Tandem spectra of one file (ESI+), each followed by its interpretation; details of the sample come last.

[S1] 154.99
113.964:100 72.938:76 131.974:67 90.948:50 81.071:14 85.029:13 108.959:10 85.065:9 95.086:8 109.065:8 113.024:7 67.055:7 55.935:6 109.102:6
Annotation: Likely inorganic or metal-containing ion. (p = 0.80). Observed at 163 s.

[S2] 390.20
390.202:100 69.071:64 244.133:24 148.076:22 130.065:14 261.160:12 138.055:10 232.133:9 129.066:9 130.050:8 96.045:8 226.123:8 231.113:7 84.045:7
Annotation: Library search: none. No confident formula. By mass alone: 138.055 C7H8NO2+, 130.065 C9H8N+, 130.050 C5H8NO3+, 129.066 C5H9N2O2+. Observed at 163 s.

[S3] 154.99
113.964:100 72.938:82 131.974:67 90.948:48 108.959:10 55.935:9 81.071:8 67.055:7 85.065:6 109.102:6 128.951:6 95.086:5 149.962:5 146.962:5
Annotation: Likely inorganic or metal-containing ion. (p = 0.80). Observed at 166 s.

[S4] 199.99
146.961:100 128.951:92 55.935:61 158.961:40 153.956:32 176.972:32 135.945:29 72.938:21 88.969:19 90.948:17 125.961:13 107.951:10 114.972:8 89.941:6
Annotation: Likely inorganic or metal-containing ion. (p = 0.80). Observed at 166 s.

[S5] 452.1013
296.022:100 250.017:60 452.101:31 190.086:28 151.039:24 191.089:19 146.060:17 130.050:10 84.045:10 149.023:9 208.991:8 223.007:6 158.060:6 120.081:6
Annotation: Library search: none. No confident formula. By mass alone: 151.039 C8H7O3+, 149.023 C8H5O3+, 130.050 C5H8NO3+, 120.081 C8H10N+. Observed at 167 s.

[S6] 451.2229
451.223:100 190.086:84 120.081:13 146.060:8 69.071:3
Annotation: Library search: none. No confident formula. By mass alone: 146.060 C9H8NO+, 120.081 C8H10N+. Observed at 168 s.

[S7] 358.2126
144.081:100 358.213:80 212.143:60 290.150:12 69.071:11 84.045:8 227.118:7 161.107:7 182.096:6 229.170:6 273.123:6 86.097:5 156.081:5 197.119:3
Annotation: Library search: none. No confident formula. By mass alone: 144.081 C10H10N+. Observed at 168 s.

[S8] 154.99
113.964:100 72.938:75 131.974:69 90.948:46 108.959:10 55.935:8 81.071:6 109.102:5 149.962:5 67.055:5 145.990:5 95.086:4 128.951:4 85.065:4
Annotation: Likely inorganic or metal-containing ion. (p = 0.80). Observed at 168 s.

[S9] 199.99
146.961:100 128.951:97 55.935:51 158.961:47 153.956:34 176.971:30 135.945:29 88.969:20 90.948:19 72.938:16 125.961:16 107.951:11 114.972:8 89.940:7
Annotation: Likely inorganic or metal-containing ion. (p = 0.80). Observed at 168 s.

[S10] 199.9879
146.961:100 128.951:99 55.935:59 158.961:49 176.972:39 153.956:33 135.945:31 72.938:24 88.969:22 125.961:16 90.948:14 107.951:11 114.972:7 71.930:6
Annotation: Likely inorganic or metal-containing ion. (p = 0.80). Observed at 170 s.

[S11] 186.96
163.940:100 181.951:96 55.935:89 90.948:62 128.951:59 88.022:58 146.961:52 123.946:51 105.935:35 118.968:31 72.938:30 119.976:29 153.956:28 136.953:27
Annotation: Likely inorganic or metal-containing ion. (p = 0.80). Observed at 170 s.

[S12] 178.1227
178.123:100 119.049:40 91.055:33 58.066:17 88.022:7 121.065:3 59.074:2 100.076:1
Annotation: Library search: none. No confident formula. By mass alone: 121.065 C8H9O+, 91.055 C7H7+. Observed at 171 s.

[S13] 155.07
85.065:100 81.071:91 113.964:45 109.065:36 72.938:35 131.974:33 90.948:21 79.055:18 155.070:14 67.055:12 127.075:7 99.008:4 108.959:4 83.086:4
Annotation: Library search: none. No confident formula. By mass alone: 127.075 C7H11O2+, 109.065 C7H9O+, 85.065 C5H9O+. Observed at 171 s.

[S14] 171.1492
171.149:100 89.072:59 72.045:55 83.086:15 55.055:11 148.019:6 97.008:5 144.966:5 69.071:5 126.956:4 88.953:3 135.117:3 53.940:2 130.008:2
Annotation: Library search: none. No confident formula. By mass alone: 89.072 C3H9N2O+, 83.086 C6H11+. Observed at 172 s.

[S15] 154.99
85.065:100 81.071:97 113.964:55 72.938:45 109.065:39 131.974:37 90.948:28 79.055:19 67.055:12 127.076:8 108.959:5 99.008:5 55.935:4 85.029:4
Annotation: Probably not a sample metabolite as such: iron adduct ion, FeC4H7N2O+. A better scan would help confirm this. (p = 0.94). Observed at 172 s.

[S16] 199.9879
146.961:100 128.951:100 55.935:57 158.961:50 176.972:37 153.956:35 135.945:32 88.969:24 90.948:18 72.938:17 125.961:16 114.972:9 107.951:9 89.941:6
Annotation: Likely inorganic or metal-containing ion. (p = 0.80). Observed at 172 s.

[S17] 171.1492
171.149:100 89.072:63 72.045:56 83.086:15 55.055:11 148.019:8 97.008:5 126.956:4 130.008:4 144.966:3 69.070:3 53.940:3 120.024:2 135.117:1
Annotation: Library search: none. No confident formula. By mass alone: 89.072 C3H9N2O+, 69.070 C5H9+. Observed at 174 s.

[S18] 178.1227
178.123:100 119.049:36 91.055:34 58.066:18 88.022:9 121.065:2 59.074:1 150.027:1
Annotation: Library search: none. No confident formula. By mass alone: 121.065 C8H9O+, 91.055 C7H7+. Observed at 174 s.

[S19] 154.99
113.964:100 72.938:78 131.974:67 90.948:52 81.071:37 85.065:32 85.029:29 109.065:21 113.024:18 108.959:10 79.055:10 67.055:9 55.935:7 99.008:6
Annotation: Likely inorganic or metal-containing ion. (p = 0.80). Observed at 175 s.

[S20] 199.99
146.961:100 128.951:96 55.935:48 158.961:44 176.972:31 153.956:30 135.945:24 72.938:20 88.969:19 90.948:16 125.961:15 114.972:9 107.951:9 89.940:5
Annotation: Likely inorganic or metal-containing ion. (p = 0.80). Observed at 175 s.

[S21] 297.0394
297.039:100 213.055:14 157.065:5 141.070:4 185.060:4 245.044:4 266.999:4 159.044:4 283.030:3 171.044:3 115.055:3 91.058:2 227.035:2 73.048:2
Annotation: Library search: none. No confident formula. Observed at 175 s.

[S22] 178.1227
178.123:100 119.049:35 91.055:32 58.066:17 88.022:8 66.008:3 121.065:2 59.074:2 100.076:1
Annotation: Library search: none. No confident formula. By mass alone: 121.065 C8H9O+, 91.055 C7H7+. Observed at 176 s.

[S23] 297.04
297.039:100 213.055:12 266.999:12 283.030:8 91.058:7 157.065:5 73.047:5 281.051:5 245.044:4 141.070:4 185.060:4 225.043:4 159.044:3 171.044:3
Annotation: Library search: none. No confident formula. Observed at 177 s.

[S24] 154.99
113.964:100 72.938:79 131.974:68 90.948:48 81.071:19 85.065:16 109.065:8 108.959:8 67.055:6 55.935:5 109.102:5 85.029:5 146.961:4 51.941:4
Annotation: Likely inorganic or metal-containing ion. (p = 0.80). Observed at 177 s.

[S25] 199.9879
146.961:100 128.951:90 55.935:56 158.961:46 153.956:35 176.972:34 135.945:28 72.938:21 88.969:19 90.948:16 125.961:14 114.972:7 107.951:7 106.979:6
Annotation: Likely inorganic or metal-containing ion. (p = 0.80). Observed at 178 s.

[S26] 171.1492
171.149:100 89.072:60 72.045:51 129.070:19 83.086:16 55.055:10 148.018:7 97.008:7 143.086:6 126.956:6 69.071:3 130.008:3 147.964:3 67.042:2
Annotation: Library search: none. No confident formula. By mass alone: 89.072 C3H9N2O+. Observed at 178 s.

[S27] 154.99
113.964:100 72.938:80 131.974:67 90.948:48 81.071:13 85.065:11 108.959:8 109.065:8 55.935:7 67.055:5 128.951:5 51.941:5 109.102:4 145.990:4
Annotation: Likely inorganic or metal-containing ion. (p = 0.80). Observed at 179 s.

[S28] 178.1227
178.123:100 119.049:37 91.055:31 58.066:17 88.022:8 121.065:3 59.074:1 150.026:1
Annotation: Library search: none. No confident formula. By mass alone: 121.065 C8H9O+, 91.055 C7H7+. Observed at 180 s.

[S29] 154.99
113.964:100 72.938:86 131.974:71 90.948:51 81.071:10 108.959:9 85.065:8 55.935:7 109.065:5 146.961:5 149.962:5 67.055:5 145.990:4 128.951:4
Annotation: Likely inorganic or metal-containing ion. (p = 0.80). Observed at 181 s.

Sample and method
Species: Penicillium glabrum
MS platform: Q Exactive Plus
Preparation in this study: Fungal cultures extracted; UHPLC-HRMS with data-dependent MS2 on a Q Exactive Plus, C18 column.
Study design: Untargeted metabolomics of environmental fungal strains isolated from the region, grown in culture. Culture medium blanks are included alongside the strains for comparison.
Method: UHPLC-HRMS ddMS2 C18 Q Exactive Plus
Data set: environmental fungi dataset 01
Repository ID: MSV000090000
